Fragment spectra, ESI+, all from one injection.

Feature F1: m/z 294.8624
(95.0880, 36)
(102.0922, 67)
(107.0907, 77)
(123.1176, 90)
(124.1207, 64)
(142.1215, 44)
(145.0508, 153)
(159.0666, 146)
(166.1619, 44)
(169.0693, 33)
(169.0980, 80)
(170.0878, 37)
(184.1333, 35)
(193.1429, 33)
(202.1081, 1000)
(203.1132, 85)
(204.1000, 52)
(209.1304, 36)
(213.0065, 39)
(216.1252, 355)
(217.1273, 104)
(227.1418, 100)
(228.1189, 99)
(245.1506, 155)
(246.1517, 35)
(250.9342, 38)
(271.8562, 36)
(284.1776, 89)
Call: No confident match or formula. Elutes at 191 s.

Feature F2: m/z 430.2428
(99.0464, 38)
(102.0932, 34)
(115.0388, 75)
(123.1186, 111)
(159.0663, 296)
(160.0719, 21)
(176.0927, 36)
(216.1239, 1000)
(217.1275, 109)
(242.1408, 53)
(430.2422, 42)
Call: Likely COC(=O)CCC(=O)OCCN1C(C)(C)CC(OC(=O)CCC(=O)OC)CC1(C)C (C21H35NO8, [M+H]+). Class: Carboxylic acids and derivatives. Elutes at 192 s.
Structure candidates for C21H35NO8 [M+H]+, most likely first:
- COC(=O)CCC(=O)OCCN1C(C)(C)CC(OC(=O)CCC(=O)OC)CC1(C)C: 78%
- other: 22%
Fragment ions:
- 115.0388 C5H7O3+ (*C(=O)CCC(=O)OC)
- 159.0663 C7H11O4+ (*CCOC(=O)CCC(=O)OC)
- 216.1239 C10H18NO4+
- 242.1408 C12H20NO4+
- 430.2422 C21H36NO8+ (precursor)

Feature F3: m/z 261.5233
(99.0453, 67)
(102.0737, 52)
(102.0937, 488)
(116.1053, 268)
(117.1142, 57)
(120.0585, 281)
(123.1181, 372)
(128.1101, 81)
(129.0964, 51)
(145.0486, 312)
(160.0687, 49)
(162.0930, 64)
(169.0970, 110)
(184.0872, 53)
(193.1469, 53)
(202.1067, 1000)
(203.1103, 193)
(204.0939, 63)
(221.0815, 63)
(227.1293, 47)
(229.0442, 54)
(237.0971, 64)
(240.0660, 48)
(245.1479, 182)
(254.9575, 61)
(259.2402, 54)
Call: No confident match or formula. Elutes at 192 s.

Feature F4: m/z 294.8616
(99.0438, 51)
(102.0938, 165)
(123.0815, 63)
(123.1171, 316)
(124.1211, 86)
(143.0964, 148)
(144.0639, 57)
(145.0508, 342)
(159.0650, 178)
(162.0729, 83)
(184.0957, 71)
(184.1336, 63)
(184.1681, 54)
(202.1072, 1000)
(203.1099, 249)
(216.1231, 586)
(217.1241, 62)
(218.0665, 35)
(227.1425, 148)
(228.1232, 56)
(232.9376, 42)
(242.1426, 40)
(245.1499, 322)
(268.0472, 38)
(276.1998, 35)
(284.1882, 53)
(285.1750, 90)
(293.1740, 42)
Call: Unassigned. Elutes at 194 s.

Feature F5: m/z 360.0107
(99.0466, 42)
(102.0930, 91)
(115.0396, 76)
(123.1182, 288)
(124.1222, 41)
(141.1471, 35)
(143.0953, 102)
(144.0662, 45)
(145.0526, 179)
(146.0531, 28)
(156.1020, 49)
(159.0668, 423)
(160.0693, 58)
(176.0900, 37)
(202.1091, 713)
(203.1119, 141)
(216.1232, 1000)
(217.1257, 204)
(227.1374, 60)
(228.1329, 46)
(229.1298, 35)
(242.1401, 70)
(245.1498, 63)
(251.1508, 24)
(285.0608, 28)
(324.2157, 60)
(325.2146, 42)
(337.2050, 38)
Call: Low-mass fragments fit 123.1182 C9H15+, 115.0396 C5H7O3+. Elutes at 200 s.

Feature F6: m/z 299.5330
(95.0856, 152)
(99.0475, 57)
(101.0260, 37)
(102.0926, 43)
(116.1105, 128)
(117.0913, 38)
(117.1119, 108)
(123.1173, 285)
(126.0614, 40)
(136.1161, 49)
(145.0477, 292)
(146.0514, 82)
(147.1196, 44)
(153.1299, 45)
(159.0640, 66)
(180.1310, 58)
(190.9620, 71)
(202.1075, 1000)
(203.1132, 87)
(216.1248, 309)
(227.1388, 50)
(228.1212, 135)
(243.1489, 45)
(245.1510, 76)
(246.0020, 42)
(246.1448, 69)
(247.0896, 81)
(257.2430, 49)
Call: Low-mass fragments fit 95.0856 C7H11+. Elutes at 208 s.

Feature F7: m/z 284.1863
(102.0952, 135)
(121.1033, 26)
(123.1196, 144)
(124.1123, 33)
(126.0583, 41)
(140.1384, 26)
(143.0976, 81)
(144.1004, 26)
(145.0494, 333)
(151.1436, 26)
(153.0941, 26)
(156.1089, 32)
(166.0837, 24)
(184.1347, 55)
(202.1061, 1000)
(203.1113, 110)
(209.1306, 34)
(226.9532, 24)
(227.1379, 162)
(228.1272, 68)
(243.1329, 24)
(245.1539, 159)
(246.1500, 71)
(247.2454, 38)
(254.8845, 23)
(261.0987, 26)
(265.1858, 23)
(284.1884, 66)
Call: Composition C15H26NO4+; not identified further. This scan alone may not settle the call. Elutes at 208 s.

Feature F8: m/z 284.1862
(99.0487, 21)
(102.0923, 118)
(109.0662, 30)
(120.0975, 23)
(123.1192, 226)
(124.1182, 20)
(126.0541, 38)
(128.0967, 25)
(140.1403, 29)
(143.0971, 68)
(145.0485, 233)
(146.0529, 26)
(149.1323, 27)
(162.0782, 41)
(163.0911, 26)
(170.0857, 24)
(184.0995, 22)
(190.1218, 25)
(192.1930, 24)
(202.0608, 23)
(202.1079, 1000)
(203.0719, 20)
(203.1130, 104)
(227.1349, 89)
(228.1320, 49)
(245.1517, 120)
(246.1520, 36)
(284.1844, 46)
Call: Composition C15H26NO4+; not identified further. This scan alone may not settle the call. Elutes at 209 s.
Fragment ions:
- 102.0923 C5H12NO+
- 202.1079 C9H16NO4+ loss of C6H10
- 284.1844 C15H26NO4+ (precursor)

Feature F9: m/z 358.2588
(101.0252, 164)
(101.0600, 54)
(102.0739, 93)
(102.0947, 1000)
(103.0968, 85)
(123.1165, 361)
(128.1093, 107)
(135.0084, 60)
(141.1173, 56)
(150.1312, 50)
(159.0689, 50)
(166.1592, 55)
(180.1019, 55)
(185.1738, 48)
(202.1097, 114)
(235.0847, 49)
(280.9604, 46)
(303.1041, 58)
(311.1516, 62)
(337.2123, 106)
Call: Tentative composition C19H36NO5+. This scan alone may not settle the call. Much of the strong signal is not assigned to this ion. Elutes at 222 s.

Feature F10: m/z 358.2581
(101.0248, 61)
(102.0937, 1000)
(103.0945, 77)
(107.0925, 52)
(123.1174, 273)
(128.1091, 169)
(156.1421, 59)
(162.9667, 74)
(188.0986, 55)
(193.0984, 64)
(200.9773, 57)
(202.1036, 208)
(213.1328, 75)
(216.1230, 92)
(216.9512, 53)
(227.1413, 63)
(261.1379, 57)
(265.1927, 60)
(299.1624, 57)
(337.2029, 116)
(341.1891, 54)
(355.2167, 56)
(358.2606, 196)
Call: Tentative composition C19H36NO5+. This scan alone may not settle the call. Much of the strong signal is not assigned to this ion. Elutes at 223 s.

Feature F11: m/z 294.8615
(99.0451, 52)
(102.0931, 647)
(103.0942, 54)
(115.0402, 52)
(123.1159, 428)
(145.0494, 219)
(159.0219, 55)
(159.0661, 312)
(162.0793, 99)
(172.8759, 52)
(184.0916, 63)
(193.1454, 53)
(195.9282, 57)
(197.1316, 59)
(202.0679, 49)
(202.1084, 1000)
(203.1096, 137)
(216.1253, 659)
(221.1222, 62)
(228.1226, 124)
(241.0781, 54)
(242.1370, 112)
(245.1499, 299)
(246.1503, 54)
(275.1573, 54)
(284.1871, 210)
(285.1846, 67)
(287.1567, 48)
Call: Not annotated. Elutes at 224 s.

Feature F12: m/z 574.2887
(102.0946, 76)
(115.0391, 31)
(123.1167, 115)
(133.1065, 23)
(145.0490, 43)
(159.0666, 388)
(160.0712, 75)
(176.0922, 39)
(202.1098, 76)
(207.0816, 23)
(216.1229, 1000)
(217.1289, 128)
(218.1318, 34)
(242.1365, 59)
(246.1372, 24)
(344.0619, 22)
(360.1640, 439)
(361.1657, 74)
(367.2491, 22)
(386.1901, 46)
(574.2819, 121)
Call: Tentative composition C27H44NO12+. Elutes at 225 s.
Fragment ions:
- 123.1167 C9H15+
- 145.0490 C6H9O4+
- 159.0666 C7H11O4+
- 216.1229 C10H18NO4+
- 574.2819 C27H44NO12+ (precursor)

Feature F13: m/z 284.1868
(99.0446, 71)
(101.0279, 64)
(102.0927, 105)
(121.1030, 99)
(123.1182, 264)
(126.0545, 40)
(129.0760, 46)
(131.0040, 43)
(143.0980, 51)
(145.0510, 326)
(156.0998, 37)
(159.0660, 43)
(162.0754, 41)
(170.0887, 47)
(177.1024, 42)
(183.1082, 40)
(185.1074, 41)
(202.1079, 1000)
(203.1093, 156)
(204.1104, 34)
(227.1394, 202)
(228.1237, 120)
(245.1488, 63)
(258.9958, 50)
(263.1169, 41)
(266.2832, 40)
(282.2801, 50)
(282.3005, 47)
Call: Composition C15H26NO4+; not identified further. This scan alone may not settle the call. Elutes at 241 s.
Fragment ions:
- 99.0446 C5H7O2+
- 102.0927 C5H12NO+
- 123.1182 C9H15+
- 126.0545 C6H8NO2+
- 145.0510 C6H9O4+
- 159.0660 C7H11O4+
- 202.1079 C9H16NO4+ loss of C6H10
- 228.1237 C11H18NO4+ loss of C4H8

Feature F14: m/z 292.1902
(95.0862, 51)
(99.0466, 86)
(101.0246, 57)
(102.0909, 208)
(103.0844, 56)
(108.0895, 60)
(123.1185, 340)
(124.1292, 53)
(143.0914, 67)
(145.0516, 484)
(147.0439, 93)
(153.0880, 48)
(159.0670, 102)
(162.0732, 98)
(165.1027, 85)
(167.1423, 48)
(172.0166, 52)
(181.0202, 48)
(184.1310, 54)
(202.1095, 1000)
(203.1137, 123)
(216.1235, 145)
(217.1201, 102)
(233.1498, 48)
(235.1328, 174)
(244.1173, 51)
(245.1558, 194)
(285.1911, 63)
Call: Low-mass fragments fit 101.0246 C4H5O3+, 95.0862 C7H11+. Elutes at 243 s.

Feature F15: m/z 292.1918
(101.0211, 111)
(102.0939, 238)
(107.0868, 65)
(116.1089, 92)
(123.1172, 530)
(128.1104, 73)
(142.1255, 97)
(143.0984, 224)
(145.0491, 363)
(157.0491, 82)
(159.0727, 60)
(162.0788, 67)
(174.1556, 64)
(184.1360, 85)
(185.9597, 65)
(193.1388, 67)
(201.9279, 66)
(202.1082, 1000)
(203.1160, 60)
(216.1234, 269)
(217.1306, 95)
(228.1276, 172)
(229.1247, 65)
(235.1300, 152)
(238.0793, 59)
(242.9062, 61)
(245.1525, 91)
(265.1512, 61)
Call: Low-mass fragments fit 123.1172 C9H15+, 107.0868 C8H11+. Elutes at 244 s.

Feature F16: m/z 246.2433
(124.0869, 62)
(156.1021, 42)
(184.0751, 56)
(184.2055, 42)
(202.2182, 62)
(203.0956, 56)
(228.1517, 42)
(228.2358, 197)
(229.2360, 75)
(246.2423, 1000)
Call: Tentative composition C14H32NO2+. Elutes at 256 s.

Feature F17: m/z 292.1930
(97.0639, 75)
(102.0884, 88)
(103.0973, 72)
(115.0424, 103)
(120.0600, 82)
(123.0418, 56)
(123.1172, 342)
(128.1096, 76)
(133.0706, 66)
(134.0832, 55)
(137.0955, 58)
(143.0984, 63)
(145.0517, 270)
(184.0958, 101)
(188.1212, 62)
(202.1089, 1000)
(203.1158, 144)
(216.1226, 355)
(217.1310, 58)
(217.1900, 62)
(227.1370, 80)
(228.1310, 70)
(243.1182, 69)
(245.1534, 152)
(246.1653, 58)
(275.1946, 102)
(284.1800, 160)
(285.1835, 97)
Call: Low-mass fragments fit 123.1172 C9H15+. Elutes at 280 s.

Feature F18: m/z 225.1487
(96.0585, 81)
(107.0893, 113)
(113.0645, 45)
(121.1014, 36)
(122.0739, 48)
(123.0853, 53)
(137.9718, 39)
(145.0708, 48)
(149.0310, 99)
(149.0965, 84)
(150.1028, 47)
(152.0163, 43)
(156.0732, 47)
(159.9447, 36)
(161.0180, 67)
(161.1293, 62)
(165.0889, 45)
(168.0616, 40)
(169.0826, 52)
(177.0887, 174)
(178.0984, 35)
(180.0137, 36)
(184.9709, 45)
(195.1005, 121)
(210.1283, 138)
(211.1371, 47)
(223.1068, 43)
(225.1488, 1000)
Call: Tentative composition C13H21O3+. Elutes at 284 s.

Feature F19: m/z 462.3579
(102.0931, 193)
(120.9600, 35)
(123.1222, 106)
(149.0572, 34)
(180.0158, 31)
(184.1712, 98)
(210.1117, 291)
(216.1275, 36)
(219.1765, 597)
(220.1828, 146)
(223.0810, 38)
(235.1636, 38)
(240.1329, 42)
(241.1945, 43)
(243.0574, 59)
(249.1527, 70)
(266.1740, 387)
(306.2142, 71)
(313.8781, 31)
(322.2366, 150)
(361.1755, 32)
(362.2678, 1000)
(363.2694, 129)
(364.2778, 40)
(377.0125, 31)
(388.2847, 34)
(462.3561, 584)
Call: Tentative composition C28H48NO4+. This scan alone may not settle the call. Elutes at 303 s.
Fragment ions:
- 184.1712 C11H22NO+
- 219.1765 C15H23O+
- 241.1945 C18H25+
- 362.2678 C22H36NO3+
- 462.3561 C28H48NO4+ (precursor)

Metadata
Species named by the depositors: Trachymyrmex septentrionalis
MS platform: maXis
Study design: Fungus garden of the leafcutter-like ant Trachymyrmex septentrionalis was deconstructed into fungus garden samples, corn flour substrate, ant trash and ants. Extracts were profiled by LC-MS/MS to map the chemistry of each component.
This injection: method: C18 reversed phase, ESI positive, maXis Q-TOF; material: corn flour; extract: dichloromethane:methanol 2:1
Study: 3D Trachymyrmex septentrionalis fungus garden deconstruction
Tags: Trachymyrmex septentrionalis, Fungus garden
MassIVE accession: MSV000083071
